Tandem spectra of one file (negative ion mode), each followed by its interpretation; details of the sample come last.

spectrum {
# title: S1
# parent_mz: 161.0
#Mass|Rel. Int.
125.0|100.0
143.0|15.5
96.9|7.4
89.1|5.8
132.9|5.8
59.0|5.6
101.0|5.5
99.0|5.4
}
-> Best ion formula, uncertain: C6H3Cl2O-. May be an in-source fragment. Retention 164 s. CE 35.

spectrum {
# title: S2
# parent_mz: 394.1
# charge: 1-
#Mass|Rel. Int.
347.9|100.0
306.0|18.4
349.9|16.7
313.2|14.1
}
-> Best ion formula, uncertain: C17H20N3O6S-. Another ion of the same compound would help confirm this. Retention 169 s. CE 35.

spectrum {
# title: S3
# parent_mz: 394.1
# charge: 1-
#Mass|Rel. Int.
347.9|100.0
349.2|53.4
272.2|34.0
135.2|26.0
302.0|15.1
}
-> Best ion formula, uncertain: C17H20N3O6S-. Another ion of the same compound would help confirm this. Retention 171 s. CE 35.

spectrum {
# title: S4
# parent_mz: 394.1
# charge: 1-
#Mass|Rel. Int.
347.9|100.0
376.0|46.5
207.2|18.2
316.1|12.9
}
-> Best ion formula, uncertain: C17H20N3O6S-. Another ion of the same compound would help confirm this. Retention 174 s. CE 35.

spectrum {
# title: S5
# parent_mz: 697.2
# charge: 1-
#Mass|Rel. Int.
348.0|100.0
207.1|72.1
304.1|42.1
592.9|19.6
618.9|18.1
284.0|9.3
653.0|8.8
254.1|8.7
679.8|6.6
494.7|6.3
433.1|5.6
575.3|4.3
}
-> Tentatively Ampicillin, CC1(C)SC2C(NC(=O)C(N)c3ccccc3)C(=O)N2C1C(=O)O or a related isomer (C16H19N3O4S, [2M-H]-). Another ion of the same compound would help confirm this. (p = 0.58). Retention 174 s. CE 35.

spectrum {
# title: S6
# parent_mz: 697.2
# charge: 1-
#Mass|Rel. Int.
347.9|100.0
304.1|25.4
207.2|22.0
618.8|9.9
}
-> Likely Ampicillin, CC1(C)SC2C(NC(=O)C(N)c3ccccc3)C(=O)N2C1C(=O)O or a close isomer (C16H19N3O4S, [2M-H]-). Another ion of the same compound would help confirm this. (p = 0.70). Retention 176 s. CE 35.

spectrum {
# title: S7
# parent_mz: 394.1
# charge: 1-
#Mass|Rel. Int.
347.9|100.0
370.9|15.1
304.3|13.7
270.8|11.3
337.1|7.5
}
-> Best ion formula, uncertain: C17H20N3O6S-. Another ion of the same compound would help confirm this. Retention 176 s. CE 35.

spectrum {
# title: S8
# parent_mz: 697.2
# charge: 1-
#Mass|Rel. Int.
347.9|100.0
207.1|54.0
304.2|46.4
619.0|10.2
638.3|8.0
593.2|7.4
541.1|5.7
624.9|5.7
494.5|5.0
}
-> Best ion formula, uncertain: C32H37N6O8S2-. Another ion of the same compound would help confirm this. Retention 178 s. CE 35.

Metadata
Listed for the study as a whole: Jatropha curcas, blank sample
Acquired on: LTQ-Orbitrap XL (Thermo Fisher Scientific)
Sample: tissue: fruit; organism: Jatropha curcas; isolate: KDRI2022_SE15_JC0001
Data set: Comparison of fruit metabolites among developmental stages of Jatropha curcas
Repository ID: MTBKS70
